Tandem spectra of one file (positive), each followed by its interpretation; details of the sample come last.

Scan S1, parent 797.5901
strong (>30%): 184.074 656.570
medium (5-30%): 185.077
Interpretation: Ion formula C45H83NO8P+; adduct and structure open. What was isolated is the M+1 isotope of that ion.

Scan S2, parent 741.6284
strong (>30%): 184.073 [C5H15NO4P+]
medium (5-30%): 264.269 [C18H34N+]
Interpretation: A weak lead: SM 38:1;O2, C43H87N2O6P, [M+H-H2O]+.

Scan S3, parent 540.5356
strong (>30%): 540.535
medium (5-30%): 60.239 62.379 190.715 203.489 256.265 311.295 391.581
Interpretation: Ion formula C34H70NO3+; adduct and structure open.

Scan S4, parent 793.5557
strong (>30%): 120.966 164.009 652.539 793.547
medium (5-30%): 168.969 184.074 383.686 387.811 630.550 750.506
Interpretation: Ion formula C43H80NNaO8P+; adduct and structure open. What was isolated is the M+1 isotope of that ion.

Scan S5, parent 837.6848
strong (>30%): 184.074 [C5H15NO4P+]
Interpretation: Likely the lipid SM 44:4;O2 (C49H93N2O6P, [M+H]+).

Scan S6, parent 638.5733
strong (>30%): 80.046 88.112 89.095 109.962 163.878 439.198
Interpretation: Ion formula probably C39H76NO5+.

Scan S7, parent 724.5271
strong (>30%): 120.966 164.008 [C2H8NNaO4P+] 681.479 724.524 [C39H76NNaO7P+ (precursor)]
medium (5-30%): 88.112 [C5H14N+] 279.267 [C17H36NaO+] 441.238 [C21H39NaO6P+] 474.146 561.526 [C37H69O3+] 583.506 [C37H68NaO3+]
Interpretation: Ion formula C39H76NNaO7P+; adduct and structure open. Class: Glycerophospholipids. This ion alone may not settle the call.

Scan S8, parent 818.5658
strong (>30%): 164.008 [C2H8NNaO4P+] 184.074 633.580 677.543
medium (5-30%): 120.966 348.742 519.852 655.573 757.879 775.514 [C42H75NNaO8P+•]
Interpretation: Ion formula probably C45H82NNaO8P+. Class: Glycerophospholipids. This ion alone may not settle the call.

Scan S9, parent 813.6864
strong (>30%): 184.074 [C5H15NO4P+]
Interpretation: Likely formula C47H93N2O6P ([M+H]+, ion C47H94N2O6P+). Class: Sphingolipids.

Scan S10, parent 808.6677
strong (>30%): 262.253 [C18H32N+] 628.601
medium (5-30%): 87.945 123.839 127.008 132.868 184.170 [C11H22NO+] 250.252 [C17H32N+] 264.268 [C18H34N+] 630.617 [C42H80NO2+]
Interpretation: A weak lead: HexCer 42:3;O2, C48H89NO8, [M+H]+.

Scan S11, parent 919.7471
strong (>30%): 184.074 [C5H15NO4P+]
medium (5-30%): 788.610
Interpretation: Likely the lipid PS O-45:1 (C51H100NO9P, [M+NH4]+).

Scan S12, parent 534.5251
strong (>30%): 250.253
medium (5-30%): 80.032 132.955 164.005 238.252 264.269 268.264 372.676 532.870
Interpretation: Formula candidates: C35H68NO2+ 0.58. Assuming C35H68NO2+: assigned ions: 268.264 C17H34NO+, 264.269 C18H34N+, 250.253 C17H32N+.

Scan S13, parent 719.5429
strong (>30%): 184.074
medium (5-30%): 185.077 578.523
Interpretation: Ion formula C39H77NO8P+; adduct and structure open. Class: Glycerophospholipids. What was isolated is the M+1 isotope of that ion.

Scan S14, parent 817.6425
strong (>30%): 184.073 [C5H15NO4P+] 185.077
medium (5-30%): 186.078 633.577
Interpretation: Ion formula probably C45H90N2O8P+. This ion alone may not settle the call.

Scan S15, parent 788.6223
strong (>30%): 184.073 [C5H15NO4P+]
medium (5-30%): 185.077
Interpretation: Likely formula C44H86NO8P ([M+H]+, ion C44H87NO8P+).

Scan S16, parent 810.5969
strong (>30%): 86.097 [C5H12N+] 146.982 [C2H5NaO4P+] 184.074 605.553 [C39H73O4+] 627.533 751.524 [C41H77NaO8P+ (loss of C3H9N)] 810.600 [C44H86NNaO8P+ (precursor)]
Interpretation: Likely the lipid PC 36:1 (C44H86NO8P, [M+Na]+). This ion alone may not settle the call.

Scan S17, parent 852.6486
strong (>30%): 184.074 [C5H15NO4P+]
weak (<5%): 135.091 396.486 521.770 567.320
Interpretation: Ion formula probably C49H91NO8P+. Class: Glycerophospholipids.

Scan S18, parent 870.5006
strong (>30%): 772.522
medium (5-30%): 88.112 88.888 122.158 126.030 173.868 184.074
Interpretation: Mass differences fit H3PO4 to 772.522. By mass alone: 88.112 C5H14N+.

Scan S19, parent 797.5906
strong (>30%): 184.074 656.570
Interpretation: Ion formula C45H83NO8P+; adduct and structure open. Class: Glycerophospholipids. What was isolated is the M+1 isotope of that ion.

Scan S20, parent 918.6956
strong (>30%): 184.073 [C5H15NO4P+]
Interpretation: Likely formula C54H96NO8P ([M+H]+, ion C54H97NO8P+). Class: Glycerophospholipids.

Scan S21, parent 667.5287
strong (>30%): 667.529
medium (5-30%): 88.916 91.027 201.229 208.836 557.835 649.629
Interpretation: Reads as inorganic or metal-containing ion.

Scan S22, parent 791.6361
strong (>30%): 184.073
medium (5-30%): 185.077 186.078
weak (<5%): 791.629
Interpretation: Ion formula C44H89NO8P+; adduct and structure open. What was isolated is the M+1 isotope of that ion.

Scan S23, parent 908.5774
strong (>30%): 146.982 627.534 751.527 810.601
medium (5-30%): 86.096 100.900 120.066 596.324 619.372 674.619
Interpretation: Mass differences fit H3PO4 to 810.601. By mass alone: 120.066 C4H10NO3+, 86.096 C5H12N+.

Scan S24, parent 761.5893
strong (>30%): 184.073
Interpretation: Likely the lipid PC 34:1 (C42H82NO8P, [M+H]+). What was isolated is the M+1 isotope of that ion.

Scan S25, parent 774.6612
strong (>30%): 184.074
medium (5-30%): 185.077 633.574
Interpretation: Likely the lipid SM 39:1;O2 (C44H89N2O6P, [M+H]+). What was isolated is the M+1 isotope of that ion.

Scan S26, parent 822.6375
strong (>30%): 184.074 [C5H15NO4P+]
Interpretation: Likely formula C48H88NO7P ([M+H]+, ion C48H89NO7P+).

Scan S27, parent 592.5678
strong (>30%): 262.253 [C18H32N+]
medium (5-30%): 280.263 [C18H34NO+]
weak (<5%): 250.253 [C17H32N+] 574.554 [C38H72NO2+ (loss of H2O)]
Interpretation: A weak lead: Cer 38:2;O2, C38H73NO3, [M+H]+.

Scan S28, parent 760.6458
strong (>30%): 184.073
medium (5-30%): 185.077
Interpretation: Lipid SM 38:1;O2 (C43H87N2O6P, [M+H]+); chains and positions are not fixed. What was isolated is the M+1 isotope of that ion.

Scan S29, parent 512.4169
strong (>30%): 89.060 [C4H9O2+] 133.086 [C6H13O3+] 177.112 [C8H17O4+] 327.200
medium (5-30%): 256.264 [C16H34NO+] 294.089 351.192 384.144 396.791 417.844
Interpretation: Ion formula probably C26H58NO8+. The call may need more than this one scan.

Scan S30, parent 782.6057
strong (>30%): 184.074 [C5H15NO4P+]
Interpretation: Ion formula probably C45H85NO7P+. Class: Glycerophospholipids.

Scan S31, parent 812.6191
strong (>30%): 184.074 [C5H15NO4P+]
medium (5-30%): 185.077
Interpretation: Ion formula probably C46H87NO8P+.

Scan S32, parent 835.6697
strong (>30%): 184.074 [C5H15NO4P+]
medium (5-30%): 617.711
weak (<5%): 219.884
Interpretation: Likely the lipid SM 44:5;O2 (C49H91N2O6P, [M+H]+).

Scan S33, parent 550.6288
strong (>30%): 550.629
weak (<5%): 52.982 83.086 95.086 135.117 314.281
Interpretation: Ion formula C38H80N+; adduct and structure open.

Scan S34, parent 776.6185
strong (>30%): 184.073 [C5H15NO4P+]
Interpretation: Likely formula C43H86NO8P ([M+H]+, ion C43H87NO8P+). This scan alone may not settle the call.

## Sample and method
Organism: Homo sapiens
Instrument: Thermo Q Exactive Orbitrap
Preparation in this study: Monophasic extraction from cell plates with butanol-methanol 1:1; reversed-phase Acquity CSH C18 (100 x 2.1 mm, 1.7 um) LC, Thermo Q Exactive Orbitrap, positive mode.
Material: prostate cancer cells
Genotype: THEM6 knockout 2 (CRISPR)
Strain: 22Rv1
Extract: butanol-methanol 1:1
Run details: condition: 22rv1_T6_KO2
Dataset: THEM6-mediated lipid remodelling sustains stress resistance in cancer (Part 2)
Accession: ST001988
